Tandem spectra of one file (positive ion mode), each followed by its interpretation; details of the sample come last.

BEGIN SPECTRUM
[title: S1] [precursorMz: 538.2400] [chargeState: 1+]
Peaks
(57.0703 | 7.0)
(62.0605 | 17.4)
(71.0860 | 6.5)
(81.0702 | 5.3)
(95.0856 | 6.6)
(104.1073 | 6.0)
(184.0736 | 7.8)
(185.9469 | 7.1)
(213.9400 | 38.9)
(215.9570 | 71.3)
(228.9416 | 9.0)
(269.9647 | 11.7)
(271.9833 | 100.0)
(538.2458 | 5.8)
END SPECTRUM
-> Fragments with one fitting formula: 104.1073 C5H14NO+, 95.0856 C7H11+, 81.0702 C6H9+, 71.0860 C5H11+, 62.0605 C2H8NO+, 57.0703 C4H9+. Retention time: 407 s.

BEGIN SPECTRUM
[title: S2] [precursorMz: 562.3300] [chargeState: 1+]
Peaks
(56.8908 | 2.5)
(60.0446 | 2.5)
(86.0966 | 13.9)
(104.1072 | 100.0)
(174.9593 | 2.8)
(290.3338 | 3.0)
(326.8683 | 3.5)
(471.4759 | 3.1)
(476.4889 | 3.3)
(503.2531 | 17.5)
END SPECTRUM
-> A weak lead: LPC 18:0, C26H54NO7P, [M+K]+. Confidence 0.56. Retention time: 409 s.
Annotated peaks: 86.0966 = C5H12N+; 104.1072 = C5H14NO+; 503.2531 = C23H45KO7P+

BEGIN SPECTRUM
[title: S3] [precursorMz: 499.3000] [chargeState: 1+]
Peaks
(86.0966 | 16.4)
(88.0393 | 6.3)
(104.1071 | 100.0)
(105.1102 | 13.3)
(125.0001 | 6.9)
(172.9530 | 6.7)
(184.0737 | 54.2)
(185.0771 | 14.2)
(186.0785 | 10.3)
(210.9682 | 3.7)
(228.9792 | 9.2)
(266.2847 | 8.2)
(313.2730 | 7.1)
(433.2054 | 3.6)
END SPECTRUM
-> Fragments with one fitting formula: 104.1071 C5H14NO+, 88.0393 C3H6NO2+, 86.0966 C5H12N+. Commonly read as 104.1071 (choline), though other structures fit. Retention time: 383 s.

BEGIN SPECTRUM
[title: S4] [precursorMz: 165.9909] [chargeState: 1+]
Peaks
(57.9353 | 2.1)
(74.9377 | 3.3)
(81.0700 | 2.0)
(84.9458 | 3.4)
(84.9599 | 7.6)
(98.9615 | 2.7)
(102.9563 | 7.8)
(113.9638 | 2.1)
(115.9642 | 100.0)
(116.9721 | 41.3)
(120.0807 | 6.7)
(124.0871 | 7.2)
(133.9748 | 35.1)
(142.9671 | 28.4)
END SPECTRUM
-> Reads as inorganic or metal-containing ion. Confidence 0.80. Retention time: 389 s.

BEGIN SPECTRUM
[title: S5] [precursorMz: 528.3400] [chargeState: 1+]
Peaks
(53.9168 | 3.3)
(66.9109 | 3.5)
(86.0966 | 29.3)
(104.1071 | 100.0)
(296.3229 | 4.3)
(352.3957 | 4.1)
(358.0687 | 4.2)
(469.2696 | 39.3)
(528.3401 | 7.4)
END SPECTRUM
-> Probably LPC O-18:2, C26H52NO6P, as [M+Na]+. Confidence 0.83. Retention time: 395 s.
Annotated peaks: 86.0966 = C5H12N+; 104.1071 = C5H14NO+; 352.3957 = C24H50N+; 469.2696 = C23H43NaO6P+; 528.3401 = C26H52NNaO6P+ (precursor)

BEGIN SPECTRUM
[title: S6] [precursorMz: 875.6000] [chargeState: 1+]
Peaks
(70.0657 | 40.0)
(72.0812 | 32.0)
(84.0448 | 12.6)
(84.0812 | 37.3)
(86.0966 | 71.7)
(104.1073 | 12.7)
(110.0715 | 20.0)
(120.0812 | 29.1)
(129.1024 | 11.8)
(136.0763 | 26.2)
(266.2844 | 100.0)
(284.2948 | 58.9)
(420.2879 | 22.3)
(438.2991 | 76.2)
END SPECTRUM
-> Fragments with one fitting formula: 136.0763 C8H10NO+, 129.1024 C6H13N2O+, 120.0812 C8H10N+, 110.0715 C5H8N3+, 104.1073 C5H14NO+, 86.0966 C5H12N+, 84.0812 C5H10N+, 84.0448 C4H6NO+, 72.0812 C4H10N+, 70.0657 C4H8N+. Commonly read as 136.0763 (tyrosine immonium), 120.0812 (phenylalanine immonium), 110.0715 (histidine immonium), though other structures fit. Retention time: 382 s.

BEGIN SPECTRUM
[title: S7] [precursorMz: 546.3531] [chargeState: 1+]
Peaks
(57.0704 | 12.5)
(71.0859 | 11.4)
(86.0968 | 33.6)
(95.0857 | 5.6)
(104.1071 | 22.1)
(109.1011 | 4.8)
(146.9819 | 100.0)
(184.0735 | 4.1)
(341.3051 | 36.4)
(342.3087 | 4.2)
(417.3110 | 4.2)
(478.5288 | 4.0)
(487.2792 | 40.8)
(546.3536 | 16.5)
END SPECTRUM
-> Likely formula C26H54NO7P ([M+Na]+, ion C26H54NNaO7P+). Likely class: Glycerophospholipids. Confidence 0.98. Retention time: 403 s.
Annotated peaks: 57.0704 = C4H9+; 71.0859 = C5H11+; 86.0968 = C5H12N+; 95.0857 = C7H11+; 104.1071 = C5H14NO+; 109.1011 = C8H13+; 146.9819 = C2H5NaO4P+; 341.3051 = C21H41O3+; 417.3110 = C21H47NaO4P+; 487.2792 = C23H45NaO7P+; 546.3536 = C26H54NNaO7P+ (precursor)

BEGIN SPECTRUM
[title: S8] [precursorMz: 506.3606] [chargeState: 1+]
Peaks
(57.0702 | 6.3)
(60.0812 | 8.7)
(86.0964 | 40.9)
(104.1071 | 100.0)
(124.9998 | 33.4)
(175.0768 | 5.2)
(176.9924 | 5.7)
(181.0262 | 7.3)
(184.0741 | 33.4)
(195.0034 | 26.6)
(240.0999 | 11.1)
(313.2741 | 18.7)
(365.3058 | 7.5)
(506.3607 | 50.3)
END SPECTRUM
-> Likely formula C26H52NO6P ([M+H]+, ion C26H53NO6P+). Likely class: Glycerophospholipids. Confidence 0.90. Retention time: 402 s.
Annotated peaks: 57.0702 = C4H9+; 60.0812 = C3H10N+; 86.0964 = C5H12N+; 104.1071 = C5H14NO+; 124.9998 = C2H6O4P+; 181.0262 = C5H10O5P+; 184.0741 = C5H15NO4P+; 240.0999 = C8H19NO5P+; 313.2741 = C19H37O3+; 365.3058 = C23H41O3+; 506.3607 = C26H53NO6P+ (precursor)

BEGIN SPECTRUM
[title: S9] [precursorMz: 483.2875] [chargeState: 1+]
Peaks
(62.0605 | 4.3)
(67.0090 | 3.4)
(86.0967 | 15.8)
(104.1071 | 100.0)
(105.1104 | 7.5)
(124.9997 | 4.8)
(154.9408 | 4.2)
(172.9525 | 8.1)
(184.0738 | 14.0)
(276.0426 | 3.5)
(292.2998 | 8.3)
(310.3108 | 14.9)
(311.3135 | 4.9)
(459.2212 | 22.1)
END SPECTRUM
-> Fragments with one fitting formula: 104.1071 C5H14NO+, 86.0967 C5H12N+. Commonly read as 104.1071 (choline), though other structures fit. Retention time: 392 s.

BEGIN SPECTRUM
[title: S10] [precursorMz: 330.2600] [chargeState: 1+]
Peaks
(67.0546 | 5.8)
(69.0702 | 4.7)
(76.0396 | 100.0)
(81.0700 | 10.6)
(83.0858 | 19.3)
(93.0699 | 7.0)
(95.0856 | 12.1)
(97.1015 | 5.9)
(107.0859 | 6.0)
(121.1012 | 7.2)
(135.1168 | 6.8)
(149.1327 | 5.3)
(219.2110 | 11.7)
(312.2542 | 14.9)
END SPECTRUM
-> Fragments with one fitting formula: 121.1012 C9H13+, 107.0859 C8H11+, 97.1015 C7H13+, 95.0856 C7H11+, 93.0699 C7H9+, 83.0858 C6H11+, 81.0700 C6H9+, 76.0396 C2H6NO2+, 67.0546 C5H7+. Retention time: 390 s.

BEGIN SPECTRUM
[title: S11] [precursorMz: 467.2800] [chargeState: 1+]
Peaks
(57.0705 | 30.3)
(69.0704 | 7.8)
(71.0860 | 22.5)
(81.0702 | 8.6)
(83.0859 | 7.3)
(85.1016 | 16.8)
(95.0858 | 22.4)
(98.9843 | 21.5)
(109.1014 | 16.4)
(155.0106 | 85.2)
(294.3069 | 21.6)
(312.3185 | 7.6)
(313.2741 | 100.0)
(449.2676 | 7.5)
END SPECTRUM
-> Fragments with one fitting formula: 109.1014 C8H13+, 95.0858 C7H11+, 85.1016 C6H13+, 83.0859 C6H11+, 81.0702 C6H9+, 71.0860 C5H11+, 69.0704 C5H9+, 57.0705 C4H9+. Retention time: 396 s.

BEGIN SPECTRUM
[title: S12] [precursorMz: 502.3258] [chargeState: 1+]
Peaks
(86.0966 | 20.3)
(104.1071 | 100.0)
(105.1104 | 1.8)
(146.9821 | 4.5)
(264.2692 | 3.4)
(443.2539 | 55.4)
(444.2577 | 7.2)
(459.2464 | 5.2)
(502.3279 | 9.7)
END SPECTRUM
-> Likely formula C24H50NO6P ([M+Na]+, ion C24H50NNaO6P+). Likely class: Glycerophospholipids. Confidence 1.00. Retention time: 383 s.
Annotated peaks: 86.0966 = C5H12N+; 104.1071 = C5H14NO+; 146.9821 = C2H5NaO4P+; 443.2539 = C21H41NaO6P+; 502.3279 = C24H50NNaO6P+ (precursor)

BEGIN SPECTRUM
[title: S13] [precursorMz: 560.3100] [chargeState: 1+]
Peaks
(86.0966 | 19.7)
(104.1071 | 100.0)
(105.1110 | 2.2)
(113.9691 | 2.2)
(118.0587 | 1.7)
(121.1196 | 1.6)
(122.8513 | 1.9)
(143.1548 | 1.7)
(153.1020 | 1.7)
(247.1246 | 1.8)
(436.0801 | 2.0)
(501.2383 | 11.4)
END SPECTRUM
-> Probably LPC 18:1, C26H52NO7P, as [M+K]+. Confidence 0.89. Retention time: 383 s.
Annotated peaks: 86.0966 = C5H12N+; 104.1071 = C5H14NO+; 501.2383 = C23H43KO7P+

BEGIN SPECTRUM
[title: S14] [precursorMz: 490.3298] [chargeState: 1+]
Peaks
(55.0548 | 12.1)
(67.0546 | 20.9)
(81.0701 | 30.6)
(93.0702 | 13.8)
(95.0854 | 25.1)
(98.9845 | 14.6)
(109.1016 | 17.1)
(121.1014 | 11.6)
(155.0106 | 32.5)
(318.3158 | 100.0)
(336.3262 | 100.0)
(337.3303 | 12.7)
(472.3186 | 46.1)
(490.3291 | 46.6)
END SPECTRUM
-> Probably LPE O-20:3, C25H48NO6P, as [M+H]+. Confidence 0.88. Retention time: 402 s.
Annotated peaks: 55.0548 = C4H7+; 67.0546 = C5H7+; 81.0701 = C6H9+; 93.0702 = C7H9+; 95.0854 = C7H11+; 98.9845 = H4O4P+; 109.1016 = C8H13+; 121.1014 = C9H13+; 155.0106 = C3H8O5P+; 318.3158 = C22H40N+; 336.3262 = C22H42NO+; 472.3186 = C25H47NO5P+; 490.3291 = C25H49NO6P+ (precursor)

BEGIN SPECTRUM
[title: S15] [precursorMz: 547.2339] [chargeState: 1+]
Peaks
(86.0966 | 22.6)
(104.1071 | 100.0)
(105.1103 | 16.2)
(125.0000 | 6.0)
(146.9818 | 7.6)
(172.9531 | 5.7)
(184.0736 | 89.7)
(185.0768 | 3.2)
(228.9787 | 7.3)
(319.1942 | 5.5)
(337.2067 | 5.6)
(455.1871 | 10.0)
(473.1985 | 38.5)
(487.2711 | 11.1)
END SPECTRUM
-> Fragments with one fitting formula: 104.1071 C5H14NO+, 86.0966 C5H12N+. Commonly read as 104.1071 (choline), though other structures fit. Retention time: 381 s.

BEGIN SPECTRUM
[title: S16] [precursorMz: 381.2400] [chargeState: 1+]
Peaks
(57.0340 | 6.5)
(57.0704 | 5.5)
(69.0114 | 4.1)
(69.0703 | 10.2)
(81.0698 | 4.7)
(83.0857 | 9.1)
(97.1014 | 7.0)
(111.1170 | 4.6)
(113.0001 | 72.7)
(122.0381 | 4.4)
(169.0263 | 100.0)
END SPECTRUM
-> Ranked ion formulas (unconfirmed): C18H38O6P+ (score 0.67, explains 90%); C23H34NaO3+ (score 0.10, explains 90%). If right, neutral C18H37O6P, [M+H]+. Assuming C18H38O6P+: peaks explained: 169.0263 C4H10O5P+, 113.0001 CH6O4P+, 111.1170 C8H15+, 97.1014 C7H13+, 83.0857 C6H11+, 81.0698 C6H9+, 69.0703 C5H9+, 57.0704 C4H9+, 57.0340 C3H5O+. Retention time: 396 s.

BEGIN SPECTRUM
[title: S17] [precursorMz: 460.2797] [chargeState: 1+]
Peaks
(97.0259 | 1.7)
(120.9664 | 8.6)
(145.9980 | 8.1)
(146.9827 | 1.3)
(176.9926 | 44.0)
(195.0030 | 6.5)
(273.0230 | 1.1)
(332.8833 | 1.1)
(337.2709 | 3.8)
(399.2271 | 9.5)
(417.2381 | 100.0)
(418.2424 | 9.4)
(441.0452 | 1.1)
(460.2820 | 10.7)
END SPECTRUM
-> A weak lead: LPE O-16:1, C21H44NO6P, [M+Na]+. Confidence 0.54. Retention time: 381 s.
Annotated peaks: 145.9980 = C2H6NNaO3P+; 176.9926 = C3H7NaO5P+; 195.0030 = C3H9NaO6P+; 399.2271 = C19H37NaO5P+; 417.2381 = C19H39NaO6P+; 460.2820 = C21H44NNaO6P+ (precursor)

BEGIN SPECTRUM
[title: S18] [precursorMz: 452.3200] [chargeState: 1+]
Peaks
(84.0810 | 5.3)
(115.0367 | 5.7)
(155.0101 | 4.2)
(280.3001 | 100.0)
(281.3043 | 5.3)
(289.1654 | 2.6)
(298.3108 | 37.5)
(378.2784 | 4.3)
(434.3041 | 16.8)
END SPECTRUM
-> Fragments with one fitting formula: 84.0810 C5H10N+. Ranked ion formulas (unconfirmed): C26H46NO3S+ (score 0.26, explains 56%). Retention time: 398 s.

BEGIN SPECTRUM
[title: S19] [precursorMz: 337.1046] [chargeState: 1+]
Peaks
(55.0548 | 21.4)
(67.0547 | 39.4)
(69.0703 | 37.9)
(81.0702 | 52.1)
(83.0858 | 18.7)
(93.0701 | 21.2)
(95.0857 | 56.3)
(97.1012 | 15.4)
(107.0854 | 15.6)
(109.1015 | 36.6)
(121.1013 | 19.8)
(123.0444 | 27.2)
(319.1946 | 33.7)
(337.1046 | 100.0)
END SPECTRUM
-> Likely formula C18H18O5 ([M+Na]+, ion C18H18NaO5+). Confidence 0.76. Retention time: 394 s.
Annotated peaks: 55.0548 = C4H7+; 67.0547 = C5H7+; 69.0703 = C5H9+; 81.0702 = C6H9+; 83.0858 = C6H11+; 93.0701 = C7H9+; 95.0857 = C7H11+; 97.1012 = C7H13+; 107.0854 = C8H11+; 109.1015 = C8H13+; 121.1013 = C9H13+; 123.0444 = C7H7O2+; 337.1046 = C18H18NaO5+ (precursor)

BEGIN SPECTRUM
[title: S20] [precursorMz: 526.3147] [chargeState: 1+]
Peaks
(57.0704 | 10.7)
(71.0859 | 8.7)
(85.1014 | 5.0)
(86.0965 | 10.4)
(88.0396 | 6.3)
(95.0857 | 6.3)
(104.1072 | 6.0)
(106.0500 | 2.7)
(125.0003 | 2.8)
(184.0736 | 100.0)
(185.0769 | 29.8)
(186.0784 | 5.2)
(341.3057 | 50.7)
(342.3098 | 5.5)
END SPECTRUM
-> A weak lead: LPS 18:0, C24H48NO9P, [M+H]+. Confidence 0.69. Retention time: 403 s.
Annotated peaks: 57.0704 = C4H9+; 71.0859 = C5H11+; 85.1014 = C6H13+; 86.0965 = C5H12N+; 88.0396 = C3H6NO2+; 95.0857 = C7H11+; 104.1072 = C5H14NO+; 184.0736 = C5H15NO4P+; 341.3057 = C21H41O3+

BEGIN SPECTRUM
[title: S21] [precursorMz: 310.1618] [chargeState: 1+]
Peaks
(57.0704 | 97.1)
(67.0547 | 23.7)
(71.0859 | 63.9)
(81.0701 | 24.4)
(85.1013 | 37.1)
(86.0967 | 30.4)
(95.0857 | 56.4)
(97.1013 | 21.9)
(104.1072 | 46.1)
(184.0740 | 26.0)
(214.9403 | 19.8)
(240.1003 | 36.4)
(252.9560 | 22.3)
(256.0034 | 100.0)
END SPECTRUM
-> Ion formula probably C14H25NNaO5+. Another ion of the same compound would help confirm this. Confidence 0.51. Retention time: 411 s.
Annotated peaks: 57.0704 = C4H9+; 67.0547 = C5H7+; 71.0859 = C5H11+; 81.0701 = C6H9+; 85.1013 = C6H13+; 86.0967 = C5H12N+; 95.0857 = C7H11+; 97.1013 = C7H13+; 104.1072 = C5H14NO+; 184.0740 = C9H12O4+•

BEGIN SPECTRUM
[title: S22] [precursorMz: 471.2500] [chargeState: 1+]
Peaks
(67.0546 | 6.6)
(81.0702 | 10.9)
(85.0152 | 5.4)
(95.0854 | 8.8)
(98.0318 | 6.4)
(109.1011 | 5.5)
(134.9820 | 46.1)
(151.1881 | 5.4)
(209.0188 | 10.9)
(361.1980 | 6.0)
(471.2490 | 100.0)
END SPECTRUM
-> Tentatively CCCCCC=CCC=CCCCCCCCC(=O)OCC(O)COP(=O)(O)OC or a related isomer (C22H41O7P, [M+Na]+). Likely class: Glycerophospholipids. Confidence 0.51. Retention time: 407 s.
Annotated peaks: 67.0546 = C5H7+; 81.0702 = C6H9+; 95.0854 = C7H11+; 109.1011 = C8H13+; 134.9820 = CH5NaO4P+; 209.0188 = C4H11NaO6P+; 471.2490 = C22H41NaO7P+ (precursor)
Ranked candidates for C22H41O7P [M+Na]+: CCCCCC=CCC=CCCCCCCCC(=O)OCC(O)COP(=O)(O)OC: 51%; CCCCCC=CCC=CCCCCCCCC(=O)OC(CO)COP(=O)(O)OC (in silico): 6%; something else: 43%

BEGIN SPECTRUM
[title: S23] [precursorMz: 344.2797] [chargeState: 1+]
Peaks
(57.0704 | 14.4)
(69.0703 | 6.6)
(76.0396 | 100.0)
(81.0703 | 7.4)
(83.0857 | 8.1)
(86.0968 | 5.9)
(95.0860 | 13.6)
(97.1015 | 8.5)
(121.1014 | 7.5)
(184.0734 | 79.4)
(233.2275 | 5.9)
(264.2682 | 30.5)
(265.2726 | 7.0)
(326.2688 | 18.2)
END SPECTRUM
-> Losses from the precursor: H2O to 326.2688. Fragments with one fitting formula: 121.1014 C9H13+, 97.1015 C7H13+, 95.0860 C7H11+, 86.0968 C5H12N+, 83.0857 C6H11+, 81.0703 C6H9+, 76.0396 C2H6NO2+, 69.0703 C5H9+, 57.0704 C4H9+. Retention time: 405 s.

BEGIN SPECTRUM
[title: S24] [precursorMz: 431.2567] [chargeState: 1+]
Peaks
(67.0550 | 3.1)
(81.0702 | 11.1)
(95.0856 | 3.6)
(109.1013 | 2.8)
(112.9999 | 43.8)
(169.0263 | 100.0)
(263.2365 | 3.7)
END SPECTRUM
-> Ranked ion formulas (unconfirmed): C22H40O6P+ (score 0.57, explains 100%). If right, neutral C22H39O6P, [M+H]+. Assuming C22H40O6P+: peaks explained: 169.0263 C4H10O5P+, 112.9999 CH6O4P+, 81.0702 C6H9+. Retention time: 406 s.

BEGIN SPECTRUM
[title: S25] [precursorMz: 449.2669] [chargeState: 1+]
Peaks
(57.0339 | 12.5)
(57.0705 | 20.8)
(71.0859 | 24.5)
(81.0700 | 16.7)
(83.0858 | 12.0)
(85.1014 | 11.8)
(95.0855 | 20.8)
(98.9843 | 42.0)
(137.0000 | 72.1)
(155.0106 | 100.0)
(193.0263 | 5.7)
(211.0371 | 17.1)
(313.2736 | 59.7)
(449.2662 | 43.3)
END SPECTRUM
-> Likely formula C22H41O7P ([M+H]+, ion C22H42O7P+). Another ion of the same compound would help confirm this. Confidence 0.71. Retention time: 396 s.
Annotated peaks: 57.0339 = C3H5O+; 57.0705 = C4H9+; 71.0859 = C5H11+; 81.0700 = C6H9+; 83.0858 = C6H11+; 85.1014 = C6H13+; 95.0855 = C7H11+; 98.9843 = H4O4P+; 137.0000 = C3H6O4P+; 155.0106 = C3H8O5P+; 193.0263 = C6H10O5P+; 211.0371 = C6H12O6P+; 313.2736 = C19H37O3+; 449.2662 = C22H42O7P+ (precursor)

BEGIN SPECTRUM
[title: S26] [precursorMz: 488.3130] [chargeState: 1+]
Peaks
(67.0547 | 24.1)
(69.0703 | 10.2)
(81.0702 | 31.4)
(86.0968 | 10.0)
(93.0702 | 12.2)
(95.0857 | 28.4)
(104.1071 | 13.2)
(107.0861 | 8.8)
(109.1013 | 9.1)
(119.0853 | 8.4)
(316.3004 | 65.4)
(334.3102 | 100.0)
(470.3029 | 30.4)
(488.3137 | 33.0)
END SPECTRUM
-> A weak lead: LPE O-18:1, C23H48NO6P, [M+Na]+. Another ion of the same compound would help confirm this. Confidence 0.68. Retention time: 381 s.
Annotated peaks: 67.0547 = C5H7+; 69.0703 = C5H9+; 81.0702 = C6H9+; 86.0968 = C5H12N+; 93.0702 = C7H9+; 95.0857 = C7H11+; 104.1071 = C5H14NO+; 107.0861 = C8H11+; 109.1013 = C8H13+; 119.0853 = C9H11+; 316.3004 = C22H38N+; 334.3102 = C22H40NO+; 470.3029 = C23H46NNaO5P+; 488.3137 = C23H48NNaO6P+ (precursor)

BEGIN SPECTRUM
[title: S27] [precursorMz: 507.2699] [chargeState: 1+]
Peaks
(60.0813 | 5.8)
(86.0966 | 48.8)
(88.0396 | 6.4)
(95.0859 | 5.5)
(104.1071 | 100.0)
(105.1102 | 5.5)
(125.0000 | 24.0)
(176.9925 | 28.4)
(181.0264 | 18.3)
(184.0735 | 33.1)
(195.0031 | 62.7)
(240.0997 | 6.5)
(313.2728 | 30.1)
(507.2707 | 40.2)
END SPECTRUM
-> Fragments with one fitting formula: 104.1071 C5H14NO+, 95.0859 C7H11+, 88.0396 C3H6NO2+, 86.0966 C5H12N+, 60.0813 C3H10N+. Commonly read as 104.1071 (choline), though other structures fit. Retention time: 400 s.

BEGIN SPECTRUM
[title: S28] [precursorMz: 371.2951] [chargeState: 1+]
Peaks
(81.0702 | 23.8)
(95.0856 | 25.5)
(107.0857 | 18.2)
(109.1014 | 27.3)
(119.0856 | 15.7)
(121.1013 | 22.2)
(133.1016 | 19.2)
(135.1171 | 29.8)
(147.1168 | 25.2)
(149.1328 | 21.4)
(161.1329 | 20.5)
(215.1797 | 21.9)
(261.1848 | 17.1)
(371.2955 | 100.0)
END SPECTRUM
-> Likely Methyl Deoxycholate, COC(=O)CCC(C)C1CCC2C3CCC4CC(O)CCC4(C)C3CC(O)C12C or a close isomer (C25H42O4, [M+H-2H2O]+). Likely class: Steroids and steroid derivatives. Confidence 0.84. Retention time: 401 s.
Annotated peaks: 81.0702 = C6H9+; 95.0856 = C7H11+; 107.0857 = C8H11+; 109.1014 = C8H13+; 119.0856 = C9H11+; 121.1013 = C9H13+; 133.1016 = C10H13+; 135.1171 = C10H15+; 147.1168 = C11H15+; 149.1328 = C11H17+; 161.1329 = C12H17+; 215.1797 = C16H23+; 261.1848 = C17H25O2+; 371.2955 = C25H39O2+ (precursor)
Ranked candidates: Methyl Deoxycholate, COC(=O)CCC(C)C1CCC2C3CCC4CC(O)CCC4(C)C3CC(O)C12C as [M+H-2H2O]+: 48%; COC(=O)CCC(C)C1CCC2C3C(O)CC4CC(O)CCC4(C)C3CCC12C as [M+H-2H2O]+: 6%; COC(=O)CCC(C)C1CCC2C3CCC4C=CCCC4(C)C3CC(O)C12C as [M+H-H2O]+: 5%; COC(=O)CCC(C)C1CCC2C3CCC4CC(O)CCC4(C)C3C(O)CC12C as [M+H-2H2O]+: 5%; CC(CCC(=O)O)C1(C)CCC2C3C(O)CC4CC(O)CCC4(C)C3CCC21C as [M+H-2H2O]+: 3%; something else: 33%

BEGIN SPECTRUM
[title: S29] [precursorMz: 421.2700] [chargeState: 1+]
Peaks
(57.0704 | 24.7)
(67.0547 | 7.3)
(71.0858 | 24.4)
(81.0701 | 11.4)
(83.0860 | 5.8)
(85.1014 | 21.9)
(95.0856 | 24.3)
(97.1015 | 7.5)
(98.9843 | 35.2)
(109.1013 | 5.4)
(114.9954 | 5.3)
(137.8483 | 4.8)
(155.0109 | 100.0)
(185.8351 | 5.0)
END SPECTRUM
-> Ion formula probably C21H42O6P+. Likely class: Glycerophospholipids. Confidence 0.74. Retention time: 409 s.
Annotated peaks: 57.0704 = C4H9+; 67.0547 = C5H7+; 71.0858 = C5H11+; 81.0701 = C6H9+; 83.0860 = C6H11+; 85.1014 = C6H13+; 95.0856 = C7H11+; 97.1015 = C7H13+; 98.9843 = H4O4P+; 109.1013 = C8H13+; 155.0109 = C3H8O5P+
Ranked candidates for C21H41O6P [M+H]+: CPA(18:0/0:0), CCCCCCCCCCCCCCCCCC(=O)OCC1COP(=O)(O)O1: 41%; something else: 59%

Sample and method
Sample origin: Mus musculus
Acquired on: Q Exactive
Study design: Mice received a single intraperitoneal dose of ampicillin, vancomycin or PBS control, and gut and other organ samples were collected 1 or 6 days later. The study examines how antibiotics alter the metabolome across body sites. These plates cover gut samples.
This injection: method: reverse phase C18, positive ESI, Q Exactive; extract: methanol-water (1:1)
Data set: ABX 3D Mouse Plates 1-16
